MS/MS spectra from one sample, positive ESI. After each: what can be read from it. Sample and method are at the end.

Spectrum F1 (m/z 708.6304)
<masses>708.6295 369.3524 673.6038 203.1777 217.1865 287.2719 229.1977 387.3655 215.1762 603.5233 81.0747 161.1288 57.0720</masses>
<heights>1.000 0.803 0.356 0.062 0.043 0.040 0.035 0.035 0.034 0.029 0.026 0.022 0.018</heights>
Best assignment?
Tentatively CCCc1oc(CCCCCCCCCCC(=O)OC2CCC3(C)C(=CCC4C3CCC3(C)C(C(C)CCCC(C)C)CCC43)C2)c(C)c1C or a related isomer (C47H78O3, [M+NH4]+). Likely class: Steroids and steroid derivatives. This scan alone may not settle the call. (p = 0.51). Elutes at 9.8 min.
Peak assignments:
- 708.6295: precursor
- 387.3655: C27H47O+
- 369.3524: C27H45+
- 287.2719: C21H35+

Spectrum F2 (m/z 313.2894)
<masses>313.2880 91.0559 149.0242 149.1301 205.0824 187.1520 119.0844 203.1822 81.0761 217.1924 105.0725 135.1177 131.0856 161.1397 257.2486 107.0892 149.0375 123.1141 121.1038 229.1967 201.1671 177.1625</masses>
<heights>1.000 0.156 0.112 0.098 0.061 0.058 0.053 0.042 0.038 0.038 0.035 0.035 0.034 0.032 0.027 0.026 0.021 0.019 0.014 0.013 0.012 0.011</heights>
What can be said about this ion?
Best ion formula, uncertain: C23H37+. This scan alone may not settle the call. Elutes at 10.6 min.

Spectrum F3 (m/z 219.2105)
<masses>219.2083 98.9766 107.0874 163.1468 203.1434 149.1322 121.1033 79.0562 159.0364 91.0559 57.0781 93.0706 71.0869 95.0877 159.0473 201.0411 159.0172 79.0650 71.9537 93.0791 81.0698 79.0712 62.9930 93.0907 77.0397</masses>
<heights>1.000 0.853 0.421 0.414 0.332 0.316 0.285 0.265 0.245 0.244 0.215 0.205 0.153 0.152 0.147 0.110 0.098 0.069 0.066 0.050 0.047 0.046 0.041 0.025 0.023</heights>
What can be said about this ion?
Mass differences fit C4H8 to 163.1468. Fragments with one fitting formula: 93.0706 C7H9+, 81.0698 C6H9+, 71.0869 C5H11+. Elutes at 10.6 min.

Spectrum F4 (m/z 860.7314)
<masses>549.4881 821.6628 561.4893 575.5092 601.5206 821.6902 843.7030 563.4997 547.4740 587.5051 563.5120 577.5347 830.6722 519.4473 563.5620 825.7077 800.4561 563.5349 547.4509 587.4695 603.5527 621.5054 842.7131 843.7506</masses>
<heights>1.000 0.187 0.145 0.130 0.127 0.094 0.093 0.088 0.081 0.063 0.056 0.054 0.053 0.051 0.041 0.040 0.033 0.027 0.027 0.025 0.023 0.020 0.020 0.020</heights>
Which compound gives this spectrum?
Best ion formula, uncertain: C53H98NO7+. (p = 0.54). Elutes at 9.7 min.
Peak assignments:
- 843.7030: C53H95O7+
- 601.5206: C39H69O4+
- 587.5051: C38H67O4+
- 575.5092: C37H67O4+
- 561.4893: C36H65O4+
- 549.4881: C35H65O4+
- 547.4740: C35H63O4+

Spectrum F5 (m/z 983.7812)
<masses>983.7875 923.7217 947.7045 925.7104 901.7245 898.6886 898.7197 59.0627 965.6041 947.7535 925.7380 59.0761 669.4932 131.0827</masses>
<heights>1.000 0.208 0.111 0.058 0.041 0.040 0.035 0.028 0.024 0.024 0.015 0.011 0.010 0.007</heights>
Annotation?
Best ion formula, uncertain: C63H103N2O6+. Another ion of the same compound would help confirm this. (p = 0.63). Elutes at 9.8 min.
Peak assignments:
- 983.7875: precursor
- 925.7104: C59H93N2O6+
- 898.6886: C58H92NO6+
- 669.4932: C45H65O4+

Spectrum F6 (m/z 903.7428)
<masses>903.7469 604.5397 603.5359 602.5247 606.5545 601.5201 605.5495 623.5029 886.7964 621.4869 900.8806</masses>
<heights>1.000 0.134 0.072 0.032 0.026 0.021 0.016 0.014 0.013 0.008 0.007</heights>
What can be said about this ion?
Best ion formula, uncertain: C57H100NaO6+. Elutes at 11.4 min.

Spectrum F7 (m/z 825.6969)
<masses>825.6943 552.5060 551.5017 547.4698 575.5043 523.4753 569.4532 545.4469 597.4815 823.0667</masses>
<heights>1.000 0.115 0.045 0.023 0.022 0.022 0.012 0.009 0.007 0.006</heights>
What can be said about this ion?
Best ion formula, uncertain: C51H94NaO6+. Likely class: Glycerolipids. Another ion of the same compound would help confirm this. (p = 0.88). Elutes at 10.2 min.
Peak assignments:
- 825.6943: precursor
- 569.4532: C35H62NaO4+

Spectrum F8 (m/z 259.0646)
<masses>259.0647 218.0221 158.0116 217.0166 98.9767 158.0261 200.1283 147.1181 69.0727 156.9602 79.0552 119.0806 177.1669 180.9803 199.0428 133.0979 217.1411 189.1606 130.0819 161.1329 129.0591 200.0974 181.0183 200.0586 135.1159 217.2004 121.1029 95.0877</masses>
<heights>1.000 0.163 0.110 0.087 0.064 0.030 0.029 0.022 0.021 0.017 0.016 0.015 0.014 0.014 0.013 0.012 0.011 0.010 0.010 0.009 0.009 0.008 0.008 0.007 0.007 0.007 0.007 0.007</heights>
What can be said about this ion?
Likely iron adduct ion: FeC13H17NO+. (p = 0.67). Elutes at 11.1 min.

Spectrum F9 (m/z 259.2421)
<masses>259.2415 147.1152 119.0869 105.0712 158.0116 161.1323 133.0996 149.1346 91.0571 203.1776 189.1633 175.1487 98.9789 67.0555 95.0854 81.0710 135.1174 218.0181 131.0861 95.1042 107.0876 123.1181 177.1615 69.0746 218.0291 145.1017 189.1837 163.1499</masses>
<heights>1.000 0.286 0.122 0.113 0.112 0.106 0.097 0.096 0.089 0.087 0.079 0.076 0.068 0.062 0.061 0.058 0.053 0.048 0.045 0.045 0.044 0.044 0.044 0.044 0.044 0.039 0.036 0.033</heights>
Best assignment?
Best ion formula, uncertain: C19H31+. This scan alone may not settle the call. Elutes at 10.6 min.

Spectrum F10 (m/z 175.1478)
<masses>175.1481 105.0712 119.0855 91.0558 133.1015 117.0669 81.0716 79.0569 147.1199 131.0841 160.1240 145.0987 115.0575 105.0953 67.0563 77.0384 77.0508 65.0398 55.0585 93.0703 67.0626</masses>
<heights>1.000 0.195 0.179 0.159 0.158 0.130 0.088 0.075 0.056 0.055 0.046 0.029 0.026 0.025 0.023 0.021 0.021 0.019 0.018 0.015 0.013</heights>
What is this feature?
Ion formula C13H19+; adduct and structure open. This scan alone may not settle the call. (p = 0.95). Elutes at 10.6 min.
Peak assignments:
- 175.1481: precursor
- 133.1015: C10H13+
- 119.0855: C9H11+
- 105.0712: C8H9+
- 93.0703: C7H9+
- 91.0558: C7H7+
- 77.0384: C6H5+
- 65.0398: C5H5+

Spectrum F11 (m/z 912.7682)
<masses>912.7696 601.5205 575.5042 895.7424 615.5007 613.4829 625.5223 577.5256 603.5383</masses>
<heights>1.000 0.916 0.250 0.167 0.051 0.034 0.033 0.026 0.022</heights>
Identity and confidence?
Best ion formula, uncertain: C57H102NO7+. Elutes at 9.8 min.
Peak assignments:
- 912.7696: precursor
- 895.7424: C57H99O7+
- 615.5007: C39H67O5+
- 601.5205: C39H69O4+
- 575.5042: C37H67O4+

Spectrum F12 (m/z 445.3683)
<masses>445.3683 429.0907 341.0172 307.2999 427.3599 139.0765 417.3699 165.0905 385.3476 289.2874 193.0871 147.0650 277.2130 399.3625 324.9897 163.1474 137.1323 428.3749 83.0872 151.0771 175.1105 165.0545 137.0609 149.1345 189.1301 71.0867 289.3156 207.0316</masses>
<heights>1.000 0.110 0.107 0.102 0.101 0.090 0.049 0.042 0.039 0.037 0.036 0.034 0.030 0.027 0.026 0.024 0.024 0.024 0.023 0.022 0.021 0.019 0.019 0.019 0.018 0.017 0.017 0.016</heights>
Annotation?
Reads as siloxane background ion. (p = 0.95). Elutes at 10.1 min.

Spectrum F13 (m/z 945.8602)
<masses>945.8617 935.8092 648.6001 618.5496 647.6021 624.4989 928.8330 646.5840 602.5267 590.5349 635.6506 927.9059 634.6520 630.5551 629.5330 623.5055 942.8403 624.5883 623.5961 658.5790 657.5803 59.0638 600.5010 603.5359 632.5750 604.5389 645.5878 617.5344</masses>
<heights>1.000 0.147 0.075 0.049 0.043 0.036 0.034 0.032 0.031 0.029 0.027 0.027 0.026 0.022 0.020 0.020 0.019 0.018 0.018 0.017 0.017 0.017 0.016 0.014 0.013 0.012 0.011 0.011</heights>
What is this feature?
Ion formula C59H113N2O6+; adduct and structure open. Another ion of the same compound would help confirm this. (p = 0.97). Elutes at 10.9 min.
Peak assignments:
- 945.8617: precursor
- 928.8330: C59H110NO6+
- 658.5790: C42H76NO4+
- 647.6021: C42H79O4+
- 646.5840: C41H76NO4+
- 645.5878: C42H77O4+
- 634.6520: C42H84NO2+
- 623.5961: C40H79O4+
- 623.5055: C36H67N2O6+
- 618.5496: C39H72NO4+
- 590.5349: C34H72NO6+

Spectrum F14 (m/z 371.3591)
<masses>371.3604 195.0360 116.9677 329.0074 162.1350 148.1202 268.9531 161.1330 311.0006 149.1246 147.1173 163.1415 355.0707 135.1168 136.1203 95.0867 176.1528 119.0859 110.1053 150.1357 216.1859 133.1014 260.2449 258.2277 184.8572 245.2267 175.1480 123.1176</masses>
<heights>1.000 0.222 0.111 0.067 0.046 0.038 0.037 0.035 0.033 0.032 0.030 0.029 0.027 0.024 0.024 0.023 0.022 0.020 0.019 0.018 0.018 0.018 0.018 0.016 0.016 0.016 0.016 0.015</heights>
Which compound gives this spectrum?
Fragments with one fitting formula: 161.1330 C12H17+, 147.1173 C11H15+, 133.1014 C10H13+, 123.1176 C9H15+, 119.0859 C9H11+, 95.0867 C7H11+. Elutes at 11.0 min.

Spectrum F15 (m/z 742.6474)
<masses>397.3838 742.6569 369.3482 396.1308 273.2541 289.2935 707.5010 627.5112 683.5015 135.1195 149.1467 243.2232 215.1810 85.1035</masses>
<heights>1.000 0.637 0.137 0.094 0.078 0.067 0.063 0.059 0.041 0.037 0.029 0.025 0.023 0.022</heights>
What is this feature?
Ion C51H84NO2+, likely [M+NH4]+ of C51H80O2; structure open. This scan alone may not settle the call. (p = 0.77). Elutes at 10.7 min.
Peak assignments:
- 742.6569: precursor
- 627.5112: C44H67O2+
- 397.3838: C29H49+
Structure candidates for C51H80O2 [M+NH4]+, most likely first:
- 0.30 SE 29:1/22:6, CCC=CCC=CCC=CCC=CCC=CCC=CCCC(=O)OC1CCC2(C)C(=CCC3C2CCC2(C)C(C(C)CCC(CC)C(C)C)CCC32)C1
- 0.70 none of these

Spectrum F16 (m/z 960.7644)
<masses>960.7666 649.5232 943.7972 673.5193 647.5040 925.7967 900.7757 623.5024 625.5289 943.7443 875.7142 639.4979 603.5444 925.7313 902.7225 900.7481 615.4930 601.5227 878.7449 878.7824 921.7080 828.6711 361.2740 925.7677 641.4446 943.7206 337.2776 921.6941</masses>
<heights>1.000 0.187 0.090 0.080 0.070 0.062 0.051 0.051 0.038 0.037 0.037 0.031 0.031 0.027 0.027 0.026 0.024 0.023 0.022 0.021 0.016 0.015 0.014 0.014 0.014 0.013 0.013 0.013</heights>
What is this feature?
Mass differences fit H2O + NH3 to 925.7313, C2H4O2 to 900.7481. Elutes at 9.7 min.

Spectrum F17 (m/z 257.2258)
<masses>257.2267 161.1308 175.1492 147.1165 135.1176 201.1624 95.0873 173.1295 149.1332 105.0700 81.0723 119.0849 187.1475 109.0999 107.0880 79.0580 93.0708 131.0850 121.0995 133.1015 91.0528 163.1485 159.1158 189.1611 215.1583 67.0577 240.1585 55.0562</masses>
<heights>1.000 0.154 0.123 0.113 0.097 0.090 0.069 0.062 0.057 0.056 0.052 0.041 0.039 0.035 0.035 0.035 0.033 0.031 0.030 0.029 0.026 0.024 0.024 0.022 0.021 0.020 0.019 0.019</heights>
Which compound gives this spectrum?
Ion formula C19H29+; adduct and structure open. Elutes at 10.6 min.

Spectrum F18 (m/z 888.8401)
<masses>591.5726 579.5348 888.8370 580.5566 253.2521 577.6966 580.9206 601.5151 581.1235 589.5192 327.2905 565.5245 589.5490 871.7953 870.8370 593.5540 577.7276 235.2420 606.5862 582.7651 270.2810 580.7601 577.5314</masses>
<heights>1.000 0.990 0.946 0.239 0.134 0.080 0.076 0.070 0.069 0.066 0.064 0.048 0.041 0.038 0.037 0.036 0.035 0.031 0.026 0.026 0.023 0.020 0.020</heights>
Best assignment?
Best ion formula, uncertain: C57H110NO5+. Elutes at 10.9 min.
Peak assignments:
- 888.8370: precursor
- 591.5726: C39H75O3+
- 589.5192: C38H69O4+
- 579.5348: C37H71O4+
- 565.5245: C36H69O4+
- 327.2905: C20H39O3+
- 253.2521: C17H33O+

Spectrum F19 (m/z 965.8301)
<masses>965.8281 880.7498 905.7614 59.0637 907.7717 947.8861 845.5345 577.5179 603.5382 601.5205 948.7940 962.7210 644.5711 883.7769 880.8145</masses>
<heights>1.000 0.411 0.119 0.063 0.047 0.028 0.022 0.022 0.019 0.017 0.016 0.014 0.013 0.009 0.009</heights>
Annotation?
Best ion formula, uncertain: C61H109N2O6+. Another ion of the same compound would help confirm this. (p = 0.82). Elutes at 10.4 min.
Peak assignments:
- 965.8281: precursor
- 907.7717: C59H103O6+
- 905.7614: C59H101O6+
- 880.7498: C60H98NO3+
- 603.5382: C39H71O4+

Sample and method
Source given for the study: Homo sapiens/Rattus norvegicus
Study design: Plasma from obese breast cancer survivors in a clinical weight loss study (low carbohydrate or low fat diet) was profiled by LC-MS, alongside rat plasma and mammary fat pad tissue from a parallel weight loss model.
Method: QTOF positive mode
Title: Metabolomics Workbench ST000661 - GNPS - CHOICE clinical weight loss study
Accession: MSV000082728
